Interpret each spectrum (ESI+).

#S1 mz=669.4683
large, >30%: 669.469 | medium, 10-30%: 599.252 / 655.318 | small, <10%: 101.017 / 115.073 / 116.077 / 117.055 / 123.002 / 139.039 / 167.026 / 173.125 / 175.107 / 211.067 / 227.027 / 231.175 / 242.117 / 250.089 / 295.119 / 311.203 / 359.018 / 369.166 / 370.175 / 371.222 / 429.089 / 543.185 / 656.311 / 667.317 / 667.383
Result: Fragments with one fitting formula: 139.039 C7H7O3+, 117.055 C5H9O3+. RT 315 s.

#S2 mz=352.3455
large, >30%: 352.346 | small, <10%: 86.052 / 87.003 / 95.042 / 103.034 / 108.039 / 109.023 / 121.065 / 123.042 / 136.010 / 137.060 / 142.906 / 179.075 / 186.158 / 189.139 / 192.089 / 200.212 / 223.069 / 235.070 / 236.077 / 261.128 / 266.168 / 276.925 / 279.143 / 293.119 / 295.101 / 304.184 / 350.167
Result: Fragments with one fitting formula: 137.060 C8H9O2+, 121.065 C8H9O+. RT 296 s.

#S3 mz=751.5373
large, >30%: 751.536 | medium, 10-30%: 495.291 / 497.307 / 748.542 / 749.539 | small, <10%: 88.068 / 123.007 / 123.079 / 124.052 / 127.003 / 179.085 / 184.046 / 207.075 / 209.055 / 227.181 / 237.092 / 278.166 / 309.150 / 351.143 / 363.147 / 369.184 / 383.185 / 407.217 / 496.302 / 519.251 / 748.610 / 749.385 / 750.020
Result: Fragments with one fitting formula: 127.003 C5H3O4+. RT 339 s.

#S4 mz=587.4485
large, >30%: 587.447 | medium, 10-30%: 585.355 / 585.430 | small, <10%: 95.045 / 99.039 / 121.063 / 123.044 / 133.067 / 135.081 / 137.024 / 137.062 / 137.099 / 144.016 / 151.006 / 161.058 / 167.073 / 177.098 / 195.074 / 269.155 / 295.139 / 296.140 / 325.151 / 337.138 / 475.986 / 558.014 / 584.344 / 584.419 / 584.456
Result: Fragments with one fitting formula: 135.081 C9H11O+. RT 259 s.

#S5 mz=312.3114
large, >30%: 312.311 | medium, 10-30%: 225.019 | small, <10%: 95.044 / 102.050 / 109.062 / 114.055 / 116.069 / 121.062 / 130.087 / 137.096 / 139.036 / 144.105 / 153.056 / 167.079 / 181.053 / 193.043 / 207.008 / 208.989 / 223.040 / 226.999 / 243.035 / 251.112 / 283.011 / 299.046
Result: Not annotated. RT 272 s.

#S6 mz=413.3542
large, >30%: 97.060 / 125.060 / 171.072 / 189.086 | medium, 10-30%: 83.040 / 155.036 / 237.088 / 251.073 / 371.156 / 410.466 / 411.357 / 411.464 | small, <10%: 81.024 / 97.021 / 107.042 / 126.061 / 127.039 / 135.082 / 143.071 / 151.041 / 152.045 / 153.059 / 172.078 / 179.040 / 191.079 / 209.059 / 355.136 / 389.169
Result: Fragments with one fitting formula: 152.045 C6H6N3O2+, 143.071 C7H11O3+, 127.039 C6H7O3+, 125.060 C7H9O2+. RT 292 s.

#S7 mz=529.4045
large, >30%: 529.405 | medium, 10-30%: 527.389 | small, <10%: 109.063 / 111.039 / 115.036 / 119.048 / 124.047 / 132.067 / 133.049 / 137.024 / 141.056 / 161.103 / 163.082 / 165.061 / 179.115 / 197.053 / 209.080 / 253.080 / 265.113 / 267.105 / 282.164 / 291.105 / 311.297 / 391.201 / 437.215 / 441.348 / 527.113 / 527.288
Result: Ranked ion formulas (unconfirmed): C29H57N2O4S+, score 0.51. If right, neutral C29H56N2O4S, [M+H]+. Assuming C29H57N2O4S+: fragments: 267.105 C14H19O3S+, 209.080 C11H13O4+, 137.024 C7H5O3+, 133.049 C5H9O4+. RT 256 s.

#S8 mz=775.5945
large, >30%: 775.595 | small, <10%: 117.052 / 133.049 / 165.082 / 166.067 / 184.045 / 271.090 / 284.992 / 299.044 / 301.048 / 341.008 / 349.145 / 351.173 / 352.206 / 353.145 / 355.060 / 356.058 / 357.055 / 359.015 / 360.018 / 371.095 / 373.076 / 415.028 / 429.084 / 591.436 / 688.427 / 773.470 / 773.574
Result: Fragments with one fitting formula: 133.049 C5H9O4+. RT 300 s.

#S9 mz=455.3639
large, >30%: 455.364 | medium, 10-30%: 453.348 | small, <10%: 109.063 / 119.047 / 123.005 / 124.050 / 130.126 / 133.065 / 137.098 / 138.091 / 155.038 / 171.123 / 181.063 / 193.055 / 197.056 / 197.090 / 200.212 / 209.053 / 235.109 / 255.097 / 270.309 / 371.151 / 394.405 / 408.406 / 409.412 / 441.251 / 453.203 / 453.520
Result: Ranked ion formulas (unconfirmed): C29H47N2O2+, score 0.17. RT 268 s.

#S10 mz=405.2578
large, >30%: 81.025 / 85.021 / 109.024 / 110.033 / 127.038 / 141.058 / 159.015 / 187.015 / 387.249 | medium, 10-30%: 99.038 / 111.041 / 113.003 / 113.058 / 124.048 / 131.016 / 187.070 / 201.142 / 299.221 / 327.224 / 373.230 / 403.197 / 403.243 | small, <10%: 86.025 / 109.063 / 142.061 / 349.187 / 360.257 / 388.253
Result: Mass differences fit CH4O to 373.230. RT 272 s.

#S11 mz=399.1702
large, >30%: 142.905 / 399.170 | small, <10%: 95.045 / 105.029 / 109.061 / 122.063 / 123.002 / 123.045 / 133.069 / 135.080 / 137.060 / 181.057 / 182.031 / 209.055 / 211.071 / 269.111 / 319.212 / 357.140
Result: Mass differences fit SO3 to 319.212. Fragments with one fitting formula: 137.060 C8H9O2+, 135.080 C9H11O+. RT 308 s.

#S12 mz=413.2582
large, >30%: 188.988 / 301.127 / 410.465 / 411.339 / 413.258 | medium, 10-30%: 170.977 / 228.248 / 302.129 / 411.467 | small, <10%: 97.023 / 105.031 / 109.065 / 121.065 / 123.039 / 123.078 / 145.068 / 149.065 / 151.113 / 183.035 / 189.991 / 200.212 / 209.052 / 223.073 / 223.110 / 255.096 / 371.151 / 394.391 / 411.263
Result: Fragments with one fitting formula: 121.065 C8H9O+, 109.065 C7H9O+. RT 264 s.

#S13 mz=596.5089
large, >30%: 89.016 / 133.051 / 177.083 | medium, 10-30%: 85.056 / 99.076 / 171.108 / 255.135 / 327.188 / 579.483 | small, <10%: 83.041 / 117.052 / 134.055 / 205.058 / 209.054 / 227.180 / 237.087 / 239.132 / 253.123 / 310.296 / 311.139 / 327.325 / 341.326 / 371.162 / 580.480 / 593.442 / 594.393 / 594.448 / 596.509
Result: Mass differences fit NH3 to 579.483. Fragments with one fitting formula: 133.051 C6H5N4+. RT 276 s.

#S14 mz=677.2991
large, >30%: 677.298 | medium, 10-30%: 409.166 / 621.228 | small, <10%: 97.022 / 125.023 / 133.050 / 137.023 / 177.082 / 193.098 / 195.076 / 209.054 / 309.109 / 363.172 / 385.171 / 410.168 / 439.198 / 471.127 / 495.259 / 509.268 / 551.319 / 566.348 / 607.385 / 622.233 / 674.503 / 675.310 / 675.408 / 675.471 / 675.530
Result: Fragments with one fitting formula: 133.050 C5H9O4+, 125.023 C6H5O3+. RT 330 s.

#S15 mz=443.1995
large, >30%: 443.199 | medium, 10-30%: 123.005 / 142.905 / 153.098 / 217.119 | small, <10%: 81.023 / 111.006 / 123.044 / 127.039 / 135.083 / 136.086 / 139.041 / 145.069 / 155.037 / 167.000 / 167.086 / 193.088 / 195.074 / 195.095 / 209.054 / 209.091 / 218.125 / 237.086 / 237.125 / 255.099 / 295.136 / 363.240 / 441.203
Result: Fragments with one fitting formula: 127.039 C6H7O3+. RT 317 s.

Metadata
Source: Pseudo-nitzschia multistriata
Acquired on: impact HD
Sample: material: culture supernatant (exometabolome); extract: methanol; C18 solid phase extraction
Data set: Pseudo-nitzschia multistriata
MassIVE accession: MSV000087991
